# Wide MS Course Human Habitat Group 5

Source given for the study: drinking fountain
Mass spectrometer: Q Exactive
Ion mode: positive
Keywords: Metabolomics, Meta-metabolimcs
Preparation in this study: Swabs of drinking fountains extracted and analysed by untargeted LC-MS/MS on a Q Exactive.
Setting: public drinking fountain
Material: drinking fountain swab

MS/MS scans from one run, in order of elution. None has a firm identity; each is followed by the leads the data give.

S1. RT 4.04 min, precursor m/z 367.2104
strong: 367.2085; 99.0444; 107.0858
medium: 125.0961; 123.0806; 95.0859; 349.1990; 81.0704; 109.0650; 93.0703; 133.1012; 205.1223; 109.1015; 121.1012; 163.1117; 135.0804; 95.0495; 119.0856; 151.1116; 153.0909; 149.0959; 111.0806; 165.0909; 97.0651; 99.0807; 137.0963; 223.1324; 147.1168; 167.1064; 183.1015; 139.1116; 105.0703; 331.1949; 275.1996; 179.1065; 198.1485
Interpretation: Mass differences fit H2O to 349.1990. Formula candidates: C20H31O6+, score 0.89. Under C20H31O6+: peaks explained: 275.1996 C18H27O2+, 223.1324 C13H19O3+, 205.1223 C13H17O2+, 183.1015 C10H15O3+, 179.1065 C11H15O2+, 167.1064 C10H15O2+, 165.0909 C10H13O2+, 163.1117 C11H15O+, 151.1116 C10H15O+, 147.1168 C11H15+, 139.1116 C9H15O+, 137.0963 C9H13O+, 119.0856 C9H11+, 111.0806 C7H11O+, 109.1015 C8H13+, 109.0650 C7H9O+, 107.0858 C8H11+, 105.0703 C8H9+, 99.0807 C6H11O+, 99.0444 C5H7O2+, 97.0651 C6H9O+, 95.0859 C7H11+, 95.0495 C6H7O+, 93.0703 C7H9+, 81.0704 C6H9+.

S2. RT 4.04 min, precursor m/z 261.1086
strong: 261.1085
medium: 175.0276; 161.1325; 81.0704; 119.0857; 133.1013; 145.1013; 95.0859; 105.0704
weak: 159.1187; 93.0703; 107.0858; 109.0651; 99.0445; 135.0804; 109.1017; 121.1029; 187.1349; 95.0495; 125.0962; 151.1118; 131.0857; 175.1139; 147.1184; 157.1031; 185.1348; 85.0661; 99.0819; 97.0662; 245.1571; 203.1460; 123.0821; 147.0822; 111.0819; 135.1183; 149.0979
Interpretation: C13H18NaO4+; most likely C13H18O4 as [M+Na]+. No structure assigned.
Fragment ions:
  81.0704 C6H9+
  93.0703 C7H9+
  95.0495 C6H7O+
  95.0859 C7H11+
  99.0445 C5H7O2+
  105.0704 C8H9+
  107.0858 C8H11+
  109.0651 C7H9O+
  109.1017 C8H13+
  119.0857 C9H11+
  131.0857 C10H11+
  145.1013 C11H13+
  151.1118 C10H15O+
  261.1085 C13H18NaO4+ precursor

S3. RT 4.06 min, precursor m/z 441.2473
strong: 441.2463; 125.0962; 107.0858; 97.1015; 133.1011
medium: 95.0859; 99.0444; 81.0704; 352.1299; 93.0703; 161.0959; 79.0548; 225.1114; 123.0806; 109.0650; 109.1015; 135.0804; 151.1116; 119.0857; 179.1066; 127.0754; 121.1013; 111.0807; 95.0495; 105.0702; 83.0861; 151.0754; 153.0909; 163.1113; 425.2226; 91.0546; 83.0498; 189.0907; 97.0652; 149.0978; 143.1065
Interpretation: Formula candidates: C23H37O8+, score 0.70. Under C23H37O8+: assigned ions: 225.1114 C12H17O4+, 189.0907 C12H13O2+, 179.1066 C11H15O2+, 163.1113 C11H15O+, 161.0959 C11H13O+, 151.1116 C10H15O+, 151.0754 C9H11O2+, 143.1065 C8H15O2+, 127.0754 C7H11O2+, 119.0857 C9H11+, 111.0807 C7H11O+, 109.1015 C8H13+, 109.0650 C7H9O+, 107.0858 C8H11+, 105.0702 C8H9+, 99.0444 C5H7O2+, 97.1015 C7H13+, 97.0652 C6H9O+, 95.0859 C7H11+, 95.0495 C6H7O+, 93.0703 C7H9+, 91.0546 C7H7+, 83.0861 C6H11+, 83.0498 C5H7O+, 81.0704 C6H9+, 79.0548 C6H7+.
